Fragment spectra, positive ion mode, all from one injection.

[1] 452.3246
[317.199,236], [255.159,200], [217.111,192], [173.082,312] C8H13O4+, [163.131,326] C8H19O3+, [155.071,1000] C8H11O3+, [145.121,224] C8H17O2+, [111.043,525] C6H7O2+, [101.096,272] C6H13O+, [89.058,281] C4H9O2+
Assignment: [M+NH4]+ of C22H42O8; a weak lead is Bis[2-(2-butoxyethoxy)ethyl] hexandioate, CCCCOCCOCCOC(=O)CCCCC(=O)OCCOCCOCCCC or something close to it. (p = 0.58). Elutes at 3.9 min.
Chance of each structure for C22H42O8 [M+NH4]+: Bis[2-(2-butoxyethoxy)ethyl] hexandioate, CCCCOCCOCCOC(=O)CCCCC(=O)OCCOCCOCCCC 0.34 | not listed 0.66

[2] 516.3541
[516.351,313] C27H50NO8+ precursor, [373.191,602], [291.234,370] C19H31O2+, [241.141,269] C13H21O4+, [179.107,237] C11H15O2+, [147.072,202], [135.082,230] C9H11O+, [131.070,290] C6H11O3+, [121.064,583] C8H9O+, [103.039,1000] C4H7O3+
Assignment: [M+NH4]+ of C27H46O8; best candidate, uncertain: CCCCCCCCCc1ccc(OCCOCCOCCOCCOCCOCC(=O)O)cc1. (p = 0.61). Elutes at 4.1 min.
Chance of each structure for C27H46O8 [M+NH4]+: CCCCCCCCCc1ccc(OCCOCCOCCOCCOCCOCC(=O)O)cc1 0.61 | CCC(C)CCC(CC)c1ccc(OCCOCCOCCOCCOCCOCC(=O)O)cc1 0.04 | not listed 0.35

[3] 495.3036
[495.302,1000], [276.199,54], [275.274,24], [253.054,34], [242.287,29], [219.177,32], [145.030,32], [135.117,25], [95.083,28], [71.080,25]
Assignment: Ion formula probably C29H45NaO3P+. This ion alone may not settle the call. Elutes at 5.2 min.

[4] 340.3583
[340.359,1000] C22H46NO+ precursor, [268.298,7] C18H38N+ (loss of C4H8O), [166.995,12], [156.941,11], [153.021,13], [89.083,12], [88.077,114] C4H10NO+, [71.051,25] C4H7O+
Assignment: Likely formula C22H45NO ([M+H]+, ion C22H46NO+). A better scan would help confirm this. (p = 0.82). Elutes at 5.4 min.
Chance of each structure for C22H45NO [M+H]+: N-octadecylbutanamide, CCCCCCCCCCCCCCCCCCNC(=O)CCC 0.38 | 2-methyl-N-octadecylpropanamide, CCCCCCCCCCCCCCCCCCNC(=O)C(C)C 0.04 | not listed 0.58

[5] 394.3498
[394.349,1000] C28H44N+ precursor, [324.267,34], [323.264,83], [322.247,78], [253.164,22], [251.174,31], [250.162,26], [135.101,21], [134.096,583] C9H12N+, [120.082,29] C8H10N+
Assignment: [M+H]+ of C28H43N; best candidate, uncertain: DODPA, CC(C)(C)CC(C)(C)c1ccc(Nc2ccc(C(C)(C)CC(C)(C)C)cc2)cc1. A better scan would help confirm this. (p = 0.50). Elutes at 5.6 min.
Chance of each structure for C28H43N [M+H]+: DODPA, CC(C)(C)CC(C)(C)c1ccc(Nc2ccc(C(C)(C)CC(C)(C)C)cc2)cc1 0.50 | CCC(C)(C)C(C)(C)c1ccc(Nc2ccc(C(C)(C)C(C)(C)CC)cc2)cc1 0.04 | CCCCCC(C)(C)c1ccc(Nc2ccc(C(C)(C)CCCCC)cc2)cc1 0.03 | not listed 0.43

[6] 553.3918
[553.392,1000] C30H58NaO5S+ precursor, [484.229,24], [368.133,24], [314.188,50], [313.184,692], [263.204,53] C14H31O2S+, [128.897,27]
Assignment: Ion formula probably C30H58NaO5S+. (p = 0.67). Elutes at 5.8 min.
Chance of each structure for C30H58O5S [M+Na]+: Didodecyl 3,3'-sulphinylbispropionate, CCCCCCCCCCCCOC(=O)CC[S+]([O-])CCC(=O)OCCCCCCCCCCCC 0.35 | not listed 0.65

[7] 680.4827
[664.466,341], [663.460,974] C42H64O4P+ (loss of NH3), [608.401,230], [607.397,514] C38H56O4P+ (loss of C4H11N), [552.334,196], [551.336,450], [496.277,277], [495.269,1000] C30H40O4P+, [439.207,500] C26H32O4P+, [383.148,359]
Assignment: [M+NH4]+ of C42H63O4P, probably Tris(2,4-di-tert-butylphenyl)phosphate, CC(C)(C)c1ccc(OP(=O)(Oc2ccc(C(C)(C)C)cc2C(C)(C)C)Oc2ccc(C(C)(C)C)cc2C(C)(C)C)c(C(C)(C)C)c1. (p = 0.83). Elutes at 6.8 min.
Chance of each structure for C42H63O4P [M+NH4]+: Tris(2,4-di-tert-butylphenyl)phosphate, CC(C)(C)c1ccc(OP(=O)(Oc2ccc(C(C)(C)C)cc2C(C)(C)C)Oc2ccc(C(C)(C)C)cc2C(C)(C)C)c(C(C)(C)C)c1 0.83 | not listed 0.17

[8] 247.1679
[165.117,136], [165.083,40], [148.086,244] C8H10N3+ (loss of C4H9N3), [125.087,46], [124.087,1000] C6H10N3+, [107.065,169], [83.061,115] C4H7N2+
Assignment: Ion formula probably C12H19N6+. (p = 0.74). Elutes at 7.8 min.

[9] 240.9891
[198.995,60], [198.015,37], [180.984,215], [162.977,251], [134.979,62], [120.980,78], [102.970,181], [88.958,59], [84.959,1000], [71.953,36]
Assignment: Likely inorganic or metal-containing ion. (p = 0.80). Elutes at 7.9 min.

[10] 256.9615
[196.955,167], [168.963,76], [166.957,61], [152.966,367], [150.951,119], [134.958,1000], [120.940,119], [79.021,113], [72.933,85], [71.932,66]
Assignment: Likely inorganic or metal-containing ion. A better scan would help confirm this. (p = 0.68). Elutes at 7.9 min.

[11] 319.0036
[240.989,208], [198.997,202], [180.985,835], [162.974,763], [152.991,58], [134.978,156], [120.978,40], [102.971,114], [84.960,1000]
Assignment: Likely inorganic or metal-containing ion. (p = 0.80). Elutes at 8.0 min.

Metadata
Acquired on: Maxis II HD Bruker q-TOF
Preparation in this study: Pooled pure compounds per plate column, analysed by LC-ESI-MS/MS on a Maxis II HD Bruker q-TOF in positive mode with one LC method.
Run type: standard
Material: (2R,3R,4S,5S,6R)-2-[3-(2-hydroxyethyl)-4-(hydroxymethyl)hex-5-enoxy]-6-(hydroxymethyl)oxane-3,4,5-triol
Dataset: NIH NGC Natural Products 2406 Standards analyzed by untargeted LC-MS/MS in positive ionization mode - part 1
Accession: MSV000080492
